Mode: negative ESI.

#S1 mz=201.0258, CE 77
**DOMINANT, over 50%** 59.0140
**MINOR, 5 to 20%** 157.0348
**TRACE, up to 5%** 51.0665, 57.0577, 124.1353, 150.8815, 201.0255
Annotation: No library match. Candidate ion formulas, none certain: C5H13O4S2- (score 0.14, explains 49%). Observed at 1040 s.

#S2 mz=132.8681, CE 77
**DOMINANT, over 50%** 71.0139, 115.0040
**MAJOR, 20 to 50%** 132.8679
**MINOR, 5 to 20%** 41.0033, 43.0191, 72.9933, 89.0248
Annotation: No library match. No confident formula. The spectrum may be mixed. Observed at 1040 s.

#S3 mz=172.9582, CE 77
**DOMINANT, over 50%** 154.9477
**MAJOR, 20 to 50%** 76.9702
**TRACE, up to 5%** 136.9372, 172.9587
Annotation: Best ion formula, uncertain: C2H5O5S2-. This ion alone may not settle the call. Confidence 0.89. Observed at 1041 s.

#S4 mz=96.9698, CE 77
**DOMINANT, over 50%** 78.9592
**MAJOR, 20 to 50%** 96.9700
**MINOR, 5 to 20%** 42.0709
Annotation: Best ion formula, uncertain: CH2ClO3-. This scan alone may not settle the call. Confidence 0.89. Observed at 1041 s.
Chance of each structure for CH3ClO3 [M-H]-: chloromethanetriol, OC(O)(O)Cl 0.23 | something else 0.77

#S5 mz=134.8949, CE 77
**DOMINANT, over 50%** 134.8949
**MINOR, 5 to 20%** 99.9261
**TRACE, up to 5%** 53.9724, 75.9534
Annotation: Reads as inorganic or metal-containing ion. This scan alone may not settle the call. Confidence 0.78. Observed at 1041 s.

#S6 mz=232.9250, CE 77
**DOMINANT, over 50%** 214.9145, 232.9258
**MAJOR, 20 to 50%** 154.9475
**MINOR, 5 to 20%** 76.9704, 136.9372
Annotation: Reads as inorganic or metal-containing ion. Confidence 0.80. Observed at 1041 s.

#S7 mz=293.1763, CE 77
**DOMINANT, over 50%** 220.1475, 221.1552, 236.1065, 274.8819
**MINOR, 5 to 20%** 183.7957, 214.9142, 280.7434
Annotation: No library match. Candidate ion formulas, none certain: C17H25O4- (score 0.81, explains 60%). Observed at 1042 s.

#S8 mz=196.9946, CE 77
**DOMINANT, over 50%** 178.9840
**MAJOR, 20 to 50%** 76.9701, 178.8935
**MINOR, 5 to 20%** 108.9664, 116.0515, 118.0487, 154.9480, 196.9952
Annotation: Reads as inorganic or metal-containing ion. Confidence 0.80. Observed at 1042 s.

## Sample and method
Organism: Escherichia coli
Acquired on: Thermo Orbitrap Exploris 240
Preparation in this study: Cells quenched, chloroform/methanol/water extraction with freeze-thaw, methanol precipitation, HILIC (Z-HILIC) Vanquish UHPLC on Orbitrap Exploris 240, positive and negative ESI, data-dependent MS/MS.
Strain: clinical isolate
Time: 2 h
Material: bacterial cell pellet
Dose: 4x MIC
Study: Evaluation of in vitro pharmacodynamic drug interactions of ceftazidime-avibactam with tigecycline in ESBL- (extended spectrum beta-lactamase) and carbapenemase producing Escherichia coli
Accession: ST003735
